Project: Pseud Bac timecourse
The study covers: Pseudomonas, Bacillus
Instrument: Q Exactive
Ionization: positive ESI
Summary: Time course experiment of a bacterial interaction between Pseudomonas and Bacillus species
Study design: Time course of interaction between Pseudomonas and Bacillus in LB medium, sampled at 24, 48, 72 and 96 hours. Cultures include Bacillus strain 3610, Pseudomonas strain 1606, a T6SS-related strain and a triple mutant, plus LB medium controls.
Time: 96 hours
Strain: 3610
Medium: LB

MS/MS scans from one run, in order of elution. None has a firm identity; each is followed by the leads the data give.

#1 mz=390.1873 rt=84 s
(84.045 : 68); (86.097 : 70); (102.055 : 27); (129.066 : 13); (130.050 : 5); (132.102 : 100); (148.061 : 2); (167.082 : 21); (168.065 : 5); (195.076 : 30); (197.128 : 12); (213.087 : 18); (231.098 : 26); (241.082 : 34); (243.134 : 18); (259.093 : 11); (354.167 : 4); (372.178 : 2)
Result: Tentatively Glu-Glu-Leu, CC(C)CC(NC(=O)C(CCC(=O)O)NC(=O)C(N)CCC(=O)O)C(=O)O or a related isomer (C16H27N3O8, [M+H]+). Class: Polypeptides.
Possible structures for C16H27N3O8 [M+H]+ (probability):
Glu-Glu-Leu, CC(C)CC(NC(=O)C(CCC(=O)O)NC(=O)C(N)CCC(=O)O)C(=O)O: 0.34
Glu-Glu-Ile, CCC(C)C(NC(=O)C(CCC(=O)O)NC(=O)C(N)CCC(=O)O)C(=O)O: 0.10
not listed: 0.56
Peak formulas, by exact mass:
84.045: C4H6NO+
86.097: C5H12N+
102.055: C4H8NO2+
129.066: C5H9N2O2+
130.050: C5H8NO3+
132.102: C6H14NO2+
167.082: C8H11N2O2+
168.065: C8H10NO3+
195.076: C9H11N2O3+
197.128: C10H17N2O2+
213.087: C9H13N2O4+
231.098: C9H15N2O5+
241.082: C10H13N2O5+
243.134: C11H19N2O4+
259.093: C10H15N2O6+
354.167: C16H24N3O6+ loss of 2 H2O

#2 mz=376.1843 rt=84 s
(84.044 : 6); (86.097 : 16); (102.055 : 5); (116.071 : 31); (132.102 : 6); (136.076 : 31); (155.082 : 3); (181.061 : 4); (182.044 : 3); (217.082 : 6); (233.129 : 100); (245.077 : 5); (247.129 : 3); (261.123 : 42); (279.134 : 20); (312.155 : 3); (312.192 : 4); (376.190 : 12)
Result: By mass alone: 136.076 C8H10NO+, 132.102 C6H14NO2+, 116.071 C5H10NO2+, 102.055 C4H8NO2+, 86.097 C5H12N+, 84.044 C4H6NO+. Candidate ion formulas, none certain: C17H27N3NaO5+, score 0.15.

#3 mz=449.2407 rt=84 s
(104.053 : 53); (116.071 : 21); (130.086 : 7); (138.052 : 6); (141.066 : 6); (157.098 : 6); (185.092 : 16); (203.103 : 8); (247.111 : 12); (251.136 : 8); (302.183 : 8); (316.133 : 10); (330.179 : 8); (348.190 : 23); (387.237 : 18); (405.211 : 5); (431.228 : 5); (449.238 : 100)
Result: Tentative composition C22H33N4O6+. This spectrum alone may not be enough to confirm it.
